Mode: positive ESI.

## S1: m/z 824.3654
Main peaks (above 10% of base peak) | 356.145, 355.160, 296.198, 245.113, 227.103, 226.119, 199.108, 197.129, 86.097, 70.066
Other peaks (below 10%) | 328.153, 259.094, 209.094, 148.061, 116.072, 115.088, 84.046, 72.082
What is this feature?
Low-mass fragments fit 148.061 C5H10NO4+, 86.097 C5H12N+, 70.066 C4H8N+. Commonly read as 70.066 (proline immonium), though other structures fit. No formula scored well. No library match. Eluted at 7.5 min.

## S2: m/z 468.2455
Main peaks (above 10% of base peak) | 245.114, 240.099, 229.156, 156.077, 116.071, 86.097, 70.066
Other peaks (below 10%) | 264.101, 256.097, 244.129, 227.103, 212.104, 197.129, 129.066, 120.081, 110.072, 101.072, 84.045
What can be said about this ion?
C21H34N5O7+; most likely C21H33N5O7 as [M+H]+. No structure assigned. A better scan would help confirm this. Confidence 0.80. Eluted at 7.5 min.
Candidates for C21H33N5O7 [M+H]+, with the chance of each: 0.15 CC(C)CC(NC(=O)C1CCCN1C(=O)C(CCC(N)=O)NC(=O)C1CCC(=O)N1)C(=O)O; 0.04 CCC(C)C(NC(=O)C1CCCN1C(=O)C(CCC(N)=O)NC(=O)C1CCC(=O)N1)C(=O)O (in silico); 0.81 not listed
Assigned peaks: 70.066: C4H8N+; 84.045: C4H6NO+; 86.097: C5H12N+; 101.072: C4H9N2O+; 110.072: C5H8N3+; 116.071: C5H10NO2+; 120.081: C8H10N+; 129.066: C5H9N2O2+; 156.077: C6H10N3O2+; 197.129: C10H17N2O2+; 212.104: C9H14N3O3+; 227.103: C10H15N2O4+; 229.156: C11H21N2O3+; 240.099: C10H14N3O4+; 245.114: C10H17N2O5+

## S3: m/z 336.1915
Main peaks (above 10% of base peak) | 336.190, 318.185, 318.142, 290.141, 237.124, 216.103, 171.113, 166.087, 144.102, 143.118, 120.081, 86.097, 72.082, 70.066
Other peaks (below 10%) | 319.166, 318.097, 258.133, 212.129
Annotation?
[M+H]+ of C17H25N3O4; a weak lead is Ala-Val-Phe, CC(N)C(=O)NC(C(=O)NC(Cc1ccccc1)C(=O)O)C(C)C or something close to it. Confidence 0.50. Eluted at 7.6 min.
Assigned peaks: 70.066: C4H8N+; 72.082: C4H10N+; 86.097: C5H12N+; 120.081: C8H10N+; 143.118: C7H15N2O+ loss of C10H11NO3; 144.102: C7H14NO2+ loss of C10H12N2O2; 166.087: C9H12NO2+ loss of C8H14N2O2; 171.113: C8H15N2O2+ loss of C9H11NO2; 212.129: C11H18NO3+ loss of C6H8N2O; 216.103: C13H14NO2+ loss of C4H12N2O2; 237.124: C12H17N2O3+ loss of C5H9NO; 290.141: C16H20NO4+ loss of CH6N2; 319.166: C17H23N2O4+ loss of NH3; 336.190: precursor

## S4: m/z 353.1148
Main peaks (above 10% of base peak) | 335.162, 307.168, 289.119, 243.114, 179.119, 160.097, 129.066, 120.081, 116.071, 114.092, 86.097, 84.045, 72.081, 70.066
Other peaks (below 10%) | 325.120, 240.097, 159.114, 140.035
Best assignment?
Low-mass fragments fit 159.114 C7H15N2O2+, 140.035 C6H6NO3+, 129.066 C5H9N2O2+, 120.081 C8H10N+, 116.071 C5H10NO2+, 114.092 C6H12NO+, 86.097 C5H12N+, 84.045 C4H6NO+, 72.081 C4H10N+, 70.066 C4H8N+. Commonly read as 120.081 (phenylalanine immonium), 86.097 (leucine or isoleucine immonium), 84.045 (glutamate or glutamine fragment), though other structures fit. No formula scored well. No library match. Eluted at 7.6 min.

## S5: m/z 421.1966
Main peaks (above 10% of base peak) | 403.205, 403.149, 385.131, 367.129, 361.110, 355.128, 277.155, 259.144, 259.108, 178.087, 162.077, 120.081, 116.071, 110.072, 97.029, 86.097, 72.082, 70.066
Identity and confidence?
Low-mass fragments fit 120.081 C8H10N+, 116.071 C5H10NO2+, 110.072 C5H8N3+, 97.029 C5H5O2+, 86.097 C5H12N+, 70.066 C4H8N+. Commonly read as 120.081 (phenylalanine immonium), 110.072 (histidine immonium), 86.097 (leucine or isoleucine immonium), though other structures fit. No formula scored well. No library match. Eluted at 7.6 min.

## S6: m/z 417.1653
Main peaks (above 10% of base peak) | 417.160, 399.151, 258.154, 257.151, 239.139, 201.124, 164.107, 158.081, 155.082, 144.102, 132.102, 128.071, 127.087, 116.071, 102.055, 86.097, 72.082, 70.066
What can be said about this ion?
Ranked ion formulas (unconfirmed): C21H25N2O7+ (78% of fragment height). Top candidate: [M+H]+ of C21H24N2O7. Assuming C21H25N2O7+: assigned ions: 239.139 C12H19N2O3+, 201.124 C9H17N2O3+, 164.107 C10H14NO+, 158.081 C7H12NO3+, 155.082 C7H11N2O2+, 144.102 C7H14NO2+, 132.102 C6H14NO2+, 128.071 C6H10NO2+, 127.087 C6H11N2O+, 116.071 C5H10NO2+, 102.055 C4H8NO2+, 86.097 C5H12N+, 72.082 C4H10N+, 70.066 C4H8N+. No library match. Eluted at 7.6 min.

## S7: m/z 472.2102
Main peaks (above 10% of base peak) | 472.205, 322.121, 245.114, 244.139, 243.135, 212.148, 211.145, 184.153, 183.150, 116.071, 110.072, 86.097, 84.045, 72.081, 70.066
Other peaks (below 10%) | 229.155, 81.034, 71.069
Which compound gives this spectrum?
Ranked ion formulas (unconfirmed): C21H34N3O7S+ (93% of fragment height). Top candidate: [M+H]+ of C21H33N3O7S. Assuming C21H34N3O7S+: assigned ions: 322.121 C18H16N3O3+, 245.114 C10H17N2O5+, 244.139 C12H22NO2S+, 243.135 C11H19N2O4+, 229.155 C11H21N2O3+, 212.148 C12H22NS+, 211.145 C11H19N2O2+, 183.150 C10H19N2O+, 116.071 C5H10NO2+, 110.072 C5H8N3+, 86.097 C5H12N+, 84.045 C4H6NO+, 81.034 C5H5O+, 72.081 C4H10N+, 70.066 C4H8N+. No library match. Eluted at 7.6 min.

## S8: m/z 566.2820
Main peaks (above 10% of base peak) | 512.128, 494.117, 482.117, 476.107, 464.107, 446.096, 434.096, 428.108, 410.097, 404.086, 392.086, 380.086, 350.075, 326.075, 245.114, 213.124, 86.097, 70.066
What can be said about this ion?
Low-mass fragments fit 86.097 C5H12N+, 70.066 C4H8N+. Commonly read as 86.097 (leucine or isoleucine immonium), 70.066 (proline immonium), though other structures fit. No formula scored well. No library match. Eluted at 7.6 min.

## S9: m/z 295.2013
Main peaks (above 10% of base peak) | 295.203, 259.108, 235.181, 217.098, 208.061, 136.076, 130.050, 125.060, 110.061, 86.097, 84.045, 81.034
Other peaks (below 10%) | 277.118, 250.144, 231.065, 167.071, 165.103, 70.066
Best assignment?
Tentative composition C16H27N2O3+. The call may need more than this one scan. Confidence 0.58. Eluted at 7.6 min.
Candidates for C16H26N2O3 [M+H]+, with the chance of each: 0.11 O=C(CCc1ccc(O)cc1)NCCCNCCCCO (in silico); 0.89 not listed
Assigned peaks: 70.066: C4H8N+; 81.034: C5H5O+; 84.045: C4H6NO+; 86.097: C5H12N+; 110.061: C6H8NO+ loss of C10H19NO2; 125.060: C7H9O2+ loss of C9H18N2O; 130.050: C5H8NO3+ loss of C11H19N; 136.076: C8H10NO+ loss of C8H17NO2; 165.103: C9H13N2O+ loss of C7H14O2; 167.071: C9H11O3+ loss of C7H16N2; 235.181: C14H23N2O+ loss of C2H4O2; 250.144: C14H20NO3+ loss of C2H7N; 295.203: precursor

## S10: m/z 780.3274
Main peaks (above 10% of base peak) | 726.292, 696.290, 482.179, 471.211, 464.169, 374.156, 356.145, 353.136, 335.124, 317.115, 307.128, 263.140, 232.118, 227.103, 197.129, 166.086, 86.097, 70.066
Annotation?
Low-mass fragments fit 86.097 C5H12N+, 70.066 C4H8N+. Commonly read as 86.097 (leucine or isoleucine immonium), 70.066 (proline immonium), though other structures fit. No formula scored well. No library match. Eluted at 7.6 min.

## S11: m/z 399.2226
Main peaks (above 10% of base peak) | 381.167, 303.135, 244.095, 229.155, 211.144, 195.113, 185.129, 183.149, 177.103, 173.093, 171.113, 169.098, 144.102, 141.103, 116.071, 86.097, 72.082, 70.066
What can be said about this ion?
Tentative composition C18H31N4O6+. A better scan would help confirm this. Confidence 0.60. Eluted at 7.6 min.
Assigned peaks: 70.066: C4H8N+; 72.082: C4H10N+; 86.097: C5H12N+; 116.071: C5H10NO2+; 141.103: C7H13N2O+; 144.102: C7H14NO2+; 169.098: C8H13N2O2+; 171.113: C8H15N2O2+; 173.093: C7H13N2O3+; 177.103: C10H13N2O+; 183.149: C10H19N2O+; 185.129: C9H17N2O2+; 195.113: C10H15N2O2+; 211.144: C11H19N2O2+ loss of C7H12N2O4; 229.155: C11H21N2O3+ loss of C7H10N2O3; 244.095: C11H16O6+•; 303.135: C16H19N2O4+ loss of C2H12N2O2

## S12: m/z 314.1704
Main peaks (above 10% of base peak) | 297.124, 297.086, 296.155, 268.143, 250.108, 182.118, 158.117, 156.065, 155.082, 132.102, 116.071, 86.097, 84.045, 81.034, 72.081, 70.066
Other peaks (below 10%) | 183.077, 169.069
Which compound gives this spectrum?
C14H24N3O5+; most likely C14H23N3O5 as [M+H]+. No structure assigned. A better scan would help confirm this. Confidence 0.77. Eluted at 7.6 min.
Assigned peaks: 70.066: C4H8N+; 72.081: C4H10N+; 81.034: C5H5O+; 84.045: C4H6NO+; 86.097: C5H12N+; 116.071: C5H10NO2+ loss of C9H14N2O3; 132.102: C6H14NO2+ loss of C8H10N2O3; 155.082: C7H11N2O2+ loss of C7H13NO3; 158.117: C8H16NO2+ loss of C6H8N2O3; 182.118: C10H16NO2+ loss of C4H8N2O3; 183.077: C8H11N2O3+ loss of C6H13NO2; 250.108: C13H16NO4+ loss of CH8N2O; 268.143: C13H20N2O4+•

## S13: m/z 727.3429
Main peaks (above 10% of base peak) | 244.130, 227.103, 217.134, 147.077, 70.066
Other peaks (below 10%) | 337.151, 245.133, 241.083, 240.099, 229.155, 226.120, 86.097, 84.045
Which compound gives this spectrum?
Low-mass fragments fit 147.077 C5H11N2O3+, 70.066 C4H8N+. Commonly read as 70.066 (proline immonium), though other structures fit. No formula scored well. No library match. Eluted at 7.6 min.

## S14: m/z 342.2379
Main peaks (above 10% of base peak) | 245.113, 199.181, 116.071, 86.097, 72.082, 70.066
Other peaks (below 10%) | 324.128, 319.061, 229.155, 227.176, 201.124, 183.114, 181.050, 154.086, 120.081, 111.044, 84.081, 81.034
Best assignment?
[M+H]+ of C17H31N3O4; a weak lead is Ile-Ile-Pro, CCC(C)C(N)C(=O)NC(C(=O)N1CCCC1C(=O)O)C(C)CC or something close to it. Confidence 0.52. Eluted at 7.6 min.
Candidates for C17H31N3O4 [M+H]+, with the chance of each: 0.24 Ile-Ile-Pro, CCC(C)C(N)C(=O)NC(C(=O)N1CCCC1C(=O)O)C(C)CC; 0.08 Ile-Leu-Pro, CCC(C)C(N)C(=O)NC(CC(C)C)C(=O)N1CCCC1C(=O)O; 0.05 Leu-Ile-Pro, CCC(C)C(NC(=O)C(N)CC(C)C)C(=O)N1CCCC1C(=O)O; 0.05 Leu-Leu-Pro, CC(C)CC(N)C(=O)NC(CC(C)C)C(=O)N1CCCC1C(=O)O; 0.58 not listed
Assigned peaks: 70.066: C4H8N+; 72.082: C4H10N+; 81.034: C5H5O+; 84.081: C5H10N+; 86.097: C5H12N+; 111.044: C6H7O2+; 116.071: C5H10NO2+; 120.081: C8H10N+; 154.086: C8H12NO2+ loss of C9H20N2O2; 181.050: C9H9O4+ loss of C8H23N3; 183.114: C9H15N2O2+ loss of C8H17NO2; 199.181: C11H23N2O+ loss of C6H9NO3; 201.124: C9H17N2O3+ loss of C8H15NO; 227.176: C12H23N2O2+ loss of C5H9NO2; 229.155: C11H21N2O3+ loss of C6H11NO

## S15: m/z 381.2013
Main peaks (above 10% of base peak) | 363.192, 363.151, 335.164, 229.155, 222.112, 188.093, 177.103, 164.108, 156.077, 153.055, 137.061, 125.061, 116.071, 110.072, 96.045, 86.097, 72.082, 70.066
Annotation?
Tentative composition C19H29N2O6+. Confidence 0.72. Eluted at 7.6 min.
Assigned peaks: 70.066: C4H8N+; 72.082: C4H10N+; 86.097: C5H12N+; 96.045: C5H6NO+; 116.071: C5H10NO2+; 125.061: C7H9O2+; 137.061: C8H9O2+; 153.055: C8H9O3+; 164.108: C10H14NO+; 177.103: C10H13N2O+; 188.093: C8H14NO4+ loss of C11H15NO2; 229.155: C11H21N2O3+ loss of C8H8O3; 363.192: C19H27N2O5+ loss of H2O

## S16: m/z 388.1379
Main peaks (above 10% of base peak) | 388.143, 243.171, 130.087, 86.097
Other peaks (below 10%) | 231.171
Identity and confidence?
Low-mass fragments fit 130.087 C6H12NO2+, 86.097 C5H12N+. Commonly read as 86.097 (leucine or isoleucine immonium), though other structures fit. No formula scored well. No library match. Eluted at 7.6 min.

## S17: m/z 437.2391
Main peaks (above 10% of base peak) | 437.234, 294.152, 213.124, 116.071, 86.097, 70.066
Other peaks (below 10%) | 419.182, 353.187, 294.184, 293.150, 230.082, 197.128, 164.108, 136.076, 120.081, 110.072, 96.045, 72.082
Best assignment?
C21H33N4O6+; most likely C21H32N4O6 as [M+H]+. No structure assigned. Class: Polypeptides. Confidence 0.87. Eluted at 7.6 min.
Assigned peaks: 70.066: C4H8N+; 72.082: C4H10N+; 86.097: C5H12N+; 96.045: C5H6NO+; 110.072: C5H8N3+; 116.071: C5H10NO2+; 164.108: C10H14NO+; 197.128: C10H17N2O2+; 213.124: C10H17N2O3+; 293.150: C15H21N2O4+ loss of C6H12N2O2

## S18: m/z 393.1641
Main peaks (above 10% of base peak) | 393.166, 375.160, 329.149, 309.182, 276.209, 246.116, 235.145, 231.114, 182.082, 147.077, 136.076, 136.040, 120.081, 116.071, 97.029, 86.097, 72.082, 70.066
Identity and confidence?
Losses from the precursor: CH2O2 + H2O to 329.149. Low-mass fragments fit 147.077 C5H11N2O3+, 120.081 C8H10N+, 116.071 C5H10NO2+, 97.029 C5H5O2+, 86.097 C5H12N+, 72.082 C4H10N+, 70.066 C4H8N+. Commonly read as 120.081 (phenylalanine immonium), 86.097 (leucine or isoleucine immonium), 70.066 (proline immonium), though other structures fit. No formula scored well. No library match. Eluted at 7.6 min.

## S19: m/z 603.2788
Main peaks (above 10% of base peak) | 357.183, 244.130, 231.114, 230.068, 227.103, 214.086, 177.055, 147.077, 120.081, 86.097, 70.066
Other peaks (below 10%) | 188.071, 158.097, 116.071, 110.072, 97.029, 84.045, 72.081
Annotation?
Low-mass fragments fit 158.097 C11H12N+, 147.077 C5H11N2O3+, 120.081 C8H10N+, 116.071 C5H10NO2+, 97.029 C5H5O2+, 86.097 C5H12N+, 84.045 C4H6NO+, 72.081 C4H10N+, 70.066 C4H8N+. Commonly read as 120.081 (phenylalanine immonium), 86.097 (leucine or isoleucine immonium), 70.066 (proline immonium), though other structures fit. No formula scored well. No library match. Eluted at 7.6 min.

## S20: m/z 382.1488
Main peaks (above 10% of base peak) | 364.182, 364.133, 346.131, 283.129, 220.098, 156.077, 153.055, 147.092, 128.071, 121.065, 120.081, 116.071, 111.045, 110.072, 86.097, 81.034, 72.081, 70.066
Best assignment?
Losses from the precursor: 2 H2O to 346.131, C6H10O5 to 220.098. Low-mass fragments fit 156.077 C6H10N3O2+, 153.055 C8H9O3+, 147.092 C9H11N2+, 128.071 C6H10NO2+, 121.065 C8H9O+, 120.081 C8H10N+, 116.071 C5H10NO2+, 111.045 C6H7O2+, 110.072 C5H8N3+, 86.097 C5H12N+, 81.034 C5H5O+, 72.081 C4H10N+, 70.066 C4H8N+. Commonly read as 120.081 (phenylalanine immonium), 110.072 (histidine immonium), 86.097 (leucine or isoleucine immonium), though other structures fit. No formula scored well. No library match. Eluted at 7.6 min.

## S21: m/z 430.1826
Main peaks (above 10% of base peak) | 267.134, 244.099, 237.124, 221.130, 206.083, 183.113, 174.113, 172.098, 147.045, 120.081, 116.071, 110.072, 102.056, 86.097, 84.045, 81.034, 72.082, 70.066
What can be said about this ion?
Low-mass fragments fit 174.113 C8H16NO3+, 172.098 C8H14NO3+, 120.081 C8H10N+, 116.071 C5H10NO2+, 110.072 C5H8N3+, 102.056 C4H8NO2+, 86.097 C5H12N+, 84.045 C4H6NO+, 81.034 C5H5O+, 72.082 C4H10N+, 70.066 C4H8N+. Commonly read as 86.097 (leucine or isoleucine immonium), 70.066 (proline immonium), though other structures fit. Ranked ion formulas (unconfirmed): C19H24N7O5+ (100% of fragment height). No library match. Eluted at 7.6 min.

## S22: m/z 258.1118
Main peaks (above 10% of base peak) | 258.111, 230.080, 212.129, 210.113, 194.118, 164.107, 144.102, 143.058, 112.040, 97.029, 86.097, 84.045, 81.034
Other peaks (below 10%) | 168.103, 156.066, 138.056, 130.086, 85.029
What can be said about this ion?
Tentative composition C15H16NO3+. A better scan would help confirm this. Eluted at 7.6 min.

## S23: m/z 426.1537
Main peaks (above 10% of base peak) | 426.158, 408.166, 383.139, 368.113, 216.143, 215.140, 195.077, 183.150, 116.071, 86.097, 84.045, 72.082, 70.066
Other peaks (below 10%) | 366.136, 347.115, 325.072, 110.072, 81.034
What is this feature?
Low-mass fragments fit 116.071 C5H10NO2+, 110.072 C5H8N3+, 86.097 C5H12N+, 84.045 C4H6NO+, 81.034 C5H5O+, 72.082 C4H10N+, 70.066 C4H8N+. Commonly read as 86.097 (leucine or isoleucine immonium), 84.045 (glutamate or glutamine fragment), 70.066 (proline immonium), though other structures fit. Ranked ion formulas (unconfirmed): C15H28N3O9S+ (87% of fragment height). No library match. Eluted at 7.6 min.

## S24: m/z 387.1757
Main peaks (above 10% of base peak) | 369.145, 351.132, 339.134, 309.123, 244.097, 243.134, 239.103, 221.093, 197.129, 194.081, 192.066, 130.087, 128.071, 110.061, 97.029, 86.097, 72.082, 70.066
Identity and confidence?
Low-mass fragments fit 130.087 C6H12NO2+, 128.071 C6H10NO2+, 110.061 C6H8NO+, 97.029 C5H5O2+, 86.097 C5H12N+, 72.082 C4H10N+, 70.066 C4H8N+. Commonly read as 86.097 (leucine or isoleucine immonium), 70.066 (proline immonium), though other structures fit. No formula scored well. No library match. Eluted at 7.6 min.

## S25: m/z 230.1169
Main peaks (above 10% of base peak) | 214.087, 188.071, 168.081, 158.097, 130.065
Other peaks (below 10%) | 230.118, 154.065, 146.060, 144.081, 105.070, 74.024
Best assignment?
Losses from the precursor: C3H6 to 188.071. Ranked ion formulas (unconfirmed): C14H16NO2+ (89% of fragment height). Assuming C14H16NO2+: main product ions: 214.087 C13H12NO2+, 188.071 C11H10NO2+, 168.081 C12H10N+, 158.097 C11H12N+, 154.065 C11H8N+, 146.060 C9H8NO+, 144.081 C10H10N+, 130.065 C9H8N+, 105.070 C8H9+, 74.024 C2H4NO2+. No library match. Eluted at 7.6 min.

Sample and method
Source given for the study: cereal vinegar sediment (food)
Mass spectrometer: Q Exactive HF-X
Study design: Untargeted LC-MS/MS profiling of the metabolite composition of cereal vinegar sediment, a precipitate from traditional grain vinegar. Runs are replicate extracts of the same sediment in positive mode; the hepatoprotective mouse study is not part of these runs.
Method: positive mode, HSS T3, Q Exactive HF-X
Extract: 80% methanol
Material: cereal vinegar sediment
Data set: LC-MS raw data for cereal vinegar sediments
Tags: cereal vinegar sediment, LC-MS
Accession: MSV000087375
